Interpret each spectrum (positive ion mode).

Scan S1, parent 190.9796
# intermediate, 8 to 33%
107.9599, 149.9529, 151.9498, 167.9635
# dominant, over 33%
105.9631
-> Likely inorganic or metal-containing ion. RT = 0.6 min

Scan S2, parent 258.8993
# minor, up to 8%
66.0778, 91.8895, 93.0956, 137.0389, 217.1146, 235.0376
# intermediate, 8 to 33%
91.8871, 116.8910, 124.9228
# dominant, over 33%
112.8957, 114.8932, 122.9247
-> Likely inorganic or metal-containing ion. RT = 0.6 min

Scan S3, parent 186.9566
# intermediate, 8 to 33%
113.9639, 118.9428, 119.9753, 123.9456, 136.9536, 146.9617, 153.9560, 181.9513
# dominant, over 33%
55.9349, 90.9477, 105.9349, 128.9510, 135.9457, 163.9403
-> Likely inorganic or metal-containing ion. RT = 0.4 min

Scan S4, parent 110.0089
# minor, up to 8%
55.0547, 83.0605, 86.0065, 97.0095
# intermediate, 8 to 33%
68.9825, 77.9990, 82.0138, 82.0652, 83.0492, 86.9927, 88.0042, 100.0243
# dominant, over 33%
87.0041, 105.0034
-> Probably not a sample metabolite as such: magnesium adduct ion, MgC3H4NO2+. RT = 0.5 min

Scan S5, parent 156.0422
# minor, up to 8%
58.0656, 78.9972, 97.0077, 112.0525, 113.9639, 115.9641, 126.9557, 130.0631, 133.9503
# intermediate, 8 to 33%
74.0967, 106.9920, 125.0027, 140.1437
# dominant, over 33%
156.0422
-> Neutral losses: CO2 to 112.0525, H3PO4 to 58.0656. By mass alone: 58.0656 C3H8N+. No formula scored well. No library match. RT = 0.6 min

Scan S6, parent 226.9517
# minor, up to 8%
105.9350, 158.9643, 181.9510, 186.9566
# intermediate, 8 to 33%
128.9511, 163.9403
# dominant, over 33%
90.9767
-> Likely inorganic or metal-containing ion. RT = 0.5 min

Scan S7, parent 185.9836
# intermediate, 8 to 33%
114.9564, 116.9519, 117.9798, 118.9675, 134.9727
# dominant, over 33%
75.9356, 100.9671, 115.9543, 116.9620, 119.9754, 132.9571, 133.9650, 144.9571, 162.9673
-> Likely inorganic or metal-containing ion. RT = 0.6 min

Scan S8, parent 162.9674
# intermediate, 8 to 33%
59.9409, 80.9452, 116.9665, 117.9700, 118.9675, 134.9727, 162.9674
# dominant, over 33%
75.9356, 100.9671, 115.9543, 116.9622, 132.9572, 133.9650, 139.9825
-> Likely inorganic or metal-containing ion. RT = 0.6 min

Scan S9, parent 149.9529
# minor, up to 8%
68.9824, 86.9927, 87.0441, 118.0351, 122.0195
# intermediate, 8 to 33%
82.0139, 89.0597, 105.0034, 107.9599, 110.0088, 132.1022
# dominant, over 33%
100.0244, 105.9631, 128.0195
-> Neutral losses: CO2 to 105.9631. No formula scored well. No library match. RT = 0.6 min

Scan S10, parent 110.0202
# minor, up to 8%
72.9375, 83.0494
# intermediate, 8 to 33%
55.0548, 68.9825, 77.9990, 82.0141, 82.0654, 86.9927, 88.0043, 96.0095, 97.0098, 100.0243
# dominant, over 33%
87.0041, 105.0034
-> Probably not a sample metabolite as such: magnesium adduct ion, MgC2H4N3O+. RT = 0.3 min

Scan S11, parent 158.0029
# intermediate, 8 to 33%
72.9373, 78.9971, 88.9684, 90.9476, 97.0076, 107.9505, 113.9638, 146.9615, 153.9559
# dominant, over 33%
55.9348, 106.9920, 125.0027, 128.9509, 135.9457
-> Likely inorganic or metal-containing ion. RT = 0.6 min

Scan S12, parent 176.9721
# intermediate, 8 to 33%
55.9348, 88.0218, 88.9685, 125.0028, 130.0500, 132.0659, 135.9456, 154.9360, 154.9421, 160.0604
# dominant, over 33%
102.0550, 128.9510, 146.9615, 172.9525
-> Likely inorganic or metal-containing ion. RT = 0.7 min

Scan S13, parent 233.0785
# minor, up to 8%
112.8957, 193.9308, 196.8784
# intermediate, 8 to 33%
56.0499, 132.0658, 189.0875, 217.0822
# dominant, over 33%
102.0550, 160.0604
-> By mass alone: 132.0658 C5H10NO3+, 102.0550 C4H8NO2+, 56.0499 C3H6N+. No formula scored well. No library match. RT = 0.6 min

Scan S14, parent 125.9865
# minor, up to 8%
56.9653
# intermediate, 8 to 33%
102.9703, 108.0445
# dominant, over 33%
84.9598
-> Probably not a sample metabolite as such: calcium adduct ion, CaC3H4NO2+. RT = 0.4 min

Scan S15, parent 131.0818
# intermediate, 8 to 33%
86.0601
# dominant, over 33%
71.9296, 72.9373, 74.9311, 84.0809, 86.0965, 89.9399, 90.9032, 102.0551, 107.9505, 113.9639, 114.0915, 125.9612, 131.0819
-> Ion formula probably C5H11N2O2+. Possibly formed in the source. Some main peaks are unassigned, so the spectrum may be mixed. RT = 0.7 min

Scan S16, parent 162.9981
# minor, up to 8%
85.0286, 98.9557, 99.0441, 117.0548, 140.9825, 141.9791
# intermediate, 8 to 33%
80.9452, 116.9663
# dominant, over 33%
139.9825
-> Likely inorganic or metal-containing ion. RT = 0.3 min

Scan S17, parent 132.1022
# minor, up to 8%
60.0448 [C2H6NO+ (C4H8O lost)], 70.0654 [C4H8N+ (C2H6O2 lost)], 72.0810 [C4H10N+ (C2H4O2 lost)], 72.9374, 74.9311, 86.0965 [C5H12N+ (CH2O2 lost)], 88.0757 [C4H10NO+ (C2H4O lost)], 90.9032, 99.0032, 113.9638, 122.0194
# intermediate, 8 to 33%
88.0394 [C3H6NO2+ (C3H8 lost)], 114.0915 [C6H12NO+ (H2O lost)]
# dominant, over 33%
132.1022 [C6H14NO2+ precursor]
-> Ion C6H14NO2+, likely [M+H]+ of C6H13NO2; structure open. RT = 0.6 min

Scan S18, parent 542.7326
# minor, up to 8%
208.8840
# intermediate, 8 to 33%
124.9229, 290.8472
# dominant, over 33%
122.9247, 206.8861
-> Likely inorganic or metal-containing ion. A better scan would help confirm this. RT = 0.6 min

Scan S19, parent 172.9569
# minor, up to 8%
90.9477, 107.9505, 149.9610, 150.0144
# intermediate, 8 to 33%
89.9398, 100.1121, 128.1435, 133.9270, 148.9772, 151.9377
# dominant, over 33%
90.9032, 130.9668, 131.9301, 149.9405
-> Likely inorganic or metal-containing ion. RT = 0.7 min

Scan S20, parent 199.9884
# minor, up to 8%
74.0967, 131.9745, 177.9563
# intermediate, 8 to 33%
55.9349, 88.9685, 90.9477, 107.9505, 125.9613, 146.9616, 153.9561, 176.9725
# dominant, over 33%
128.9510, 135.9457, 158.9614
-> Likely inorganic or metal-containing ion. RT = 0.3 min

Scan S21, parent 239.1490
# minor, up to 8%
87.0442 [C4H7O2+], 105.0336 [C7H5O+], 107.0703 [C4H11O3+], 134.0899, 151.0967 [C6H15O4+ (C4H8O2 lost)]
# intermediate, 8 to 33%
73.0286 [C3H5O2+], 195.1232 [C8H19O5+ (C2H4O lost)]
# dominant, over 33%
89.0597 [C4H9O2+], 133.0862 [C6H13O3+]
-> Tentatively pentaethylene glycol, OCCOCCOCCOCCOCCO (C10H22O6, [M+H]+). Likely class: Organooxygen compounds. RT = 0.4 min.
Possible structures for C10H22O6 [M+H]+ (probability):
  pentaethylene glycol, OCCOCCOCCOCCOCCO: 68%
  something else: 32%

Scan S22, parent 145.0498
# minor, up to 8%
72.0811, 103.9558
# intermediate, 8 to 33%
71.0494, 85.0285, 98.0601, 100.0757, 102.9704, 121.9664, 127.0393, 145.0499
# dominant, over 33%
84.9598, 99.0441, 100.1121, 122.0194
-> The ion is C6H9O4+. Some main peaks are unassigned, so the spectrum may be mixed. RT = 0.5 min

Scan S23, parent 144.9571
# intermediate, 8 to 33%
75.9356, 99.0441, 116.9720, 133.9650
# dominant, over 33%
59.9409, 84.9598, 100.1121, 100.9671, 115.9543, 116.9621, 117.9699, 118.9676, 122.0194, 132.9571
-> Likely inorganic or metal-containing ion. RT = 0.6 min

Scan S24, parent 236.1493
# minor, up to 8%
56.0499 [C3H6N+], 57.0339 [C3H5O+], 58.0656 [C3H8N+], 60.0812 [C3H10N+], 75.0443 [C3H7O2+], 87.0440 [C4H7O2+], 103.0583, 132.0657 [C5H10NO3+], 160.0604, 161.0640, 189.0867, 213.9411
# intermediate, 8 to 33%
102.0550 [C4H8NO2+]
# dominant, over 33%
236.1493 [C10H22NO5+ precursor]
-> Ion formula probably C10H22NO5+. RT = 0.7 min

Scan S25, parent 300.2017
# minor, up to 8%
67.8913, 87.0439 [C4H7O2+], 115.0618, 127.0919, 152.9800
# intermediate, 8 to 33%
283.1755 [C12H27O7+ (NH3 lost)], 284.1789
# dominant, over 33%
89.0598 [C4H9O2+ from *CCOCCO], 133.0861 [C6H13O3+ from *CCOCCOCCO]
-> [M+NH4]+ of C12H26O7, probably Hexaethylene glycol, OCCOCCOCCOCCOCCOCCO. Likely class: Organooxygen compounds. RT = 0.5 min.
Possible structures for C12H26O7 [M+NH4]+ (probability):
  Hexaethylene glycol, OCCOCCOCCOCCOCCOCCO: 79%
  something else: 21%

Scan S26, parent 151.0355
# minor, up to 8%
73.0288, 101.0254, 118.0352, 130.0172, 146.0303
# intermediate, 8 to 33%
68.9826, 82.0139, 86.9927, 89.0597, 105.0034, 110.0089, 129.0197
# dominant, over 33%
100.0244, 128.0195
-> Probably not a sample metabolite as such: magnesium adduct ion, MgC5H7N2O2+. RT = 0.4 min

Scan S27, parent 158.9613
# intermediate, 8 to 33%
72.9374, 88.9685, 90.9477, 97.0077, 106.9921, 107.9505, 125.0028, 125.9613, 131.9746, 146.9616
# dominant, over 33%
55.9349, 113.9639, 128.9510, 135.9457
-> Likely inorganic or metal-containing ion. RT = 0.6 min

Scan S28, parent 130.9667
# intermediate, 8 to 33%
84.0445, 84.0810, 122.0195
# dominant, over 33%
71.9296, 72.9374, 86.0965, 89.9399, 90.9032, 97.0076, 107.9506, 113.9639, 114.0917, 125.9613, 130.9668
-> Probably not a sample metabolite as such: iron adduct ion, FeC2H5NO2+. RT = 0.7 min

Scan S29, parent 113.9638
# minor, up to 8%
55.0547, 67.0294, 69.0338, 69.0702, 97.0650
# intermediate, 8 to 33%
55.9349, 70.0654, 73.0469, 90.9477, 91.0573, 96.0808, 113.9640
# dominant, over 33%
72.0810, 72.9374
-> Probably not a sample metabolite as such: iron adduct ion, FeC2H4NO+. A better scan would help confirm this. RT = 0.4 min

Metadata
Instrument: Q Exactive
Study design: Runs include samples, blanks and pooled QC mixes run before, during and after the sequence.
Title: Laboratory UC Berkeley Metabolomics
